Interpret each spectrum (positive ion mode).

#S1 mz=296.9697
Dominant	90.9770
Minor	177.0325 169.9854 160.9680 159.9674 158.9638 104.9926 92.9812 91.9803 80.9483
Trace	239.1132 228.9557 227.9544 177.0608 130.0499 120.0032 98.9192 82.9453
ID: Likely inorganic or metal-containing ion. A better scan would help confirm this. (p = 0.78). Eluted at 13 s.

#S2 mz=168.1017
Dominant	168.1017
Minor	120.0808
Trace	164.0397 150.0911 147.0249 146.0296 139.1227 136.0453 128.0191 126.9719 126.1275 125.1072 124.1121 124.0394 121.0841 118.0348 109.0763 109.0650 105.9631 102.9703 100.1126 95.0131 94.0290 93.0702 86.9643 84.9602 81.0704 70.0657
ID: Composition C9H14NO2+; not identified further. Eluted at 36 s.

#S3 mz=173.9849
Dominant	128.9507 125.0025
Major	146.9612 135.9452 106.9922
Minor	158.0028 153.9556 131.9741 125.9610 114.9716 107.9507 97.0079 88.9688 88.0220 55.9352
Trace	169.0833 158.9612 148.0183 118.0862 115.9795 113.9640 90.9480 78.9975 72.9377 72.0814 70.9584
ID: Likely inorganic or metal-containing ion. (p = 0.80). Eluted at 71 s.

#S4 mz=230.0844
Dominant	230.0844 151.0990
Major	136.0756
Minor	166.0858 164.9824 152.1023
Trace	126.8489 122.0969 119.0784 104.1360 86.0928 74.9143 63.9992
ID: [M+H]+ of C10H15NO3S; best candidate, uncertain: 4-methoxy-3,5-dimethyl-2-(methylsulfonylmethyl)pyridine, COc1c(C)cnc(CS(C)(=O)=O)c1C. (p = 0.65). Eluted at 96 s.
Annotated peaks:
  m/z 122.0969 C8H12N+
  m/z 136.0756 C8H10NO+
  m/z 151.0990 C9H13NO+•
  m/z 166.0858 C9H12NO2+
  m/z 230.0844 precursor
Candidates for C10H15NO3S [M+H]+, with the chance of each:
  4-methoxy-3,5-dimethyl-2-(methylsulfonylmethyl)pyridine, COc1c(C)cnc(CS(C)(=O)=O)c1C (0.65)
  none of these (0.35)

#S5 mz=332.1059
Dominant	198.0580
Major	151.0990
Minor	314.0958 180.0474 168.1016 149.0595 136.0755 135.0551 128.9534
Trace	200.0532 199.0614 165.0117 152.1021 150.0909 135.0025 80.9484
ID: [M+H]+ of C16H17N3O3S, probably COc1c(C)cnc(CS(=O)c2nc3ccc(O)cc3[nH]2)c1C. Likely class: Benzimidazoles. (p = 0.73). Eluted at 142 s.
Annotated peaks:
  m/z 135.0551 C7H7N2O+ (*c1nc2ccc(O)cc2[nH]1)
  m/z 136.0755 C8H10NO+ (*c1ncc(C)c(OC)c1C)
  m/z 149.0595 C9H9O2+
  m/z 150.0909 C9H12NO+ (*Cc1ncc(C)c(OC)c1C)
  m/z 151.0990 C9H13NO+•
  m/z 165.0117 C7H5N2OS+
  m/z 168.1016 C9H14NO2+
  m/z 180.0474 C9H10NOS+
  m/z 198.0580 C9H12NO2S+ (*S(=O)Cc1ncc(C)c(OC)c1C)
  m/z 200.0532 C12H10NS+
  m/z 314.0958 C16H16N3O2S+
Candidates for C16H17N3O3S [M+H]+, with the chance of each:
  COc1c(C)cnc(CS(=O)c2nc3ccc(O)cc3[nH]2)c1C (0.73)
  COc1c(C)cnc(CS(=O)c2nc3c([nH]2)C=CCC3=O)c1C (0.03)
  none of these (0.24)

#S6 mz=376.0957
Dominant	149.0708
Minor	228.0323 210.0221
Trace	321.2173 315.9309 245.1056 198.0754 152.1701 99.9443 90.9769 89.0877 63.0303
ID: [M+H]+ of C17H17N3O5S, probably COc1ccc2nc(S(=O)Cc3ncc(C(=O)O)c(OC)c3C)[nH]c2c1. (p = 0.77). Eluted at 160 s.
Annotated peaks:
  m/z 149.0708 C8H9N2O+ (*c1nc2ccc(OC)cc2[nH]1)
  m/z 198.0754 C9H12NO4+
  m/z 210.0221 C9H8NO3S+
  m/z 228.0323 C9H10NO4S+ (*S(=O)Cc1ncc(C(=O)O)c(OC)c1C)
Candidates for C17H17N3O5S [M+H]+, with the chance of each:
  COc1ccc2nc(S(=O)Cc3ncc(C(=O)O)c(OC)c3C)[nH]c2c1 (0.77)
  none of these (0.23)

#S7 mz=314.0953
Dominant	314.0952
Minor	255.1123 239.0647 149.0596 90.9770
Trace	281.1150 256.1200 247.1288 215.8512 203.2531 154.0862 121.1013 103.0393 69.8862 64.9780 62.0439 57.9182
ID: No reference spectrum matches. Formula: undetermined. Neutral losses: C2H5NO2 to 239.0647. By mass alone: 121.1013 C9H13+, 103.0393 C4H7O3+. Eluted at 225 s.

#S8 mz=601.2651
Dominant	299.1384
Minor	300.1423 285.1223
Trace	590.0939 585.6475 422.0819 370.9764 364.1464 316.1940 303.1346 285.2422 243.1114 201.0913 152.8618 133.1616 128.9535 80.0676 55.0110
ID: Ion C33H37N4O7+, likely [M+H]+ of C33H36N4O7; structure open. (p = 0.89). Eluted at 252 s.
Annotated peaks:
  m/z 201.0913 C13H13O2+
  m/z 285.1223 C16H17N2O3+
  m/z 299.1384 C17H19N2O3+
  m/z 303.1346 C16H19N2O4+

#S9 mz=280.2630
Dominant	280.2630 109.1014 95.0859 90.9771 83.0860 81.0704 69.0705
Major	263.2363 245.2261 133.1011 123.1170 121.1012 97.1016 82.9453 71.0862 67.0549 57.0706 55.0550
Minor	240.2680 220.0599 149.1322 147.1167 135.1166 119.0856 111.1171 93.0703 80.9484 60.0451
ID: Composition C18H34NO+; not identified further. Likely class: Fatty Acyls. (p = 1.00). Eluted at 336 s.
Annotated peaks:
  m/z 55.0550 C4H7+
  m/z 57.0706 C4H9+
  m/z 60.0451 C2H6NO+
  m/z 67.0549 C5H7+
  m/z 69.0705 C5H9+
  m/z 71.0862 C5H11+
  m/z 81.0704 C6H9+
  m/z 83.0860 C6H11+
  m/z 93.0703 C7H9+
  m/z 95.0859 C7H11+
  m/z 97.1016 C7H13+
  m/z 109.1014 C8H13+
  m/z 111.1171 C8H15+
  m/z 119.0856 C9H11+
  m/z 121.1012 C9H13+
  m/z 123.1170 C9H15+
  m/z 133.1011 C10H13+
  m/z 135.1166 C10H15+
  m/z 147.1167 C11H15+
  m/z 149.1322 C11H17+
  m/z 245.2261 C18H29+
  m/z 263.2363 C18H31O+
  m/z 280.2630 precursor

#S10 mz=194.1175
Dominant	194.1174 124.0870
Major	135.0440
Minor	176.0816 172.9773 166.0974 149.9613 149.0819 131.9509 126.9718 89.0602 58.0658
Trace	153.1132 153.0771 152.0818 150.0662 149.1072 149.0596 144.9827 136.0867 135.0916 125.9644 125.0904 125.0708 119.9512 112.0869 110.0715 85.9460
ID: Composition C11H16NO2+; not identified further. A better scan would help confirm this. Eluted at 494 s.

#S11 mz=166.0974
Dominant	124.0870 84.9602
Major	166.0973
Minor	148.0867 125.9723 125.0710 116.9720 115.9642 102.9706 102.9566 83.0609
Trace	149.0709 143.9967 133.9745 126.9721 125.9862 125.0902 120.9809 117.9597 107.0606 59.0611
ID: Ion formula probably C8H12N3O+. Much of the strong signal is not assigned to this ion. Eluted at 500 s.

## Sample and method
Organism: Homo sapiens
MS platform: Q Exactive
Material: blood plasma
Study: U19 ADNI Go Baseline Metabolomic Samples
Keywords: plasma
MassIVE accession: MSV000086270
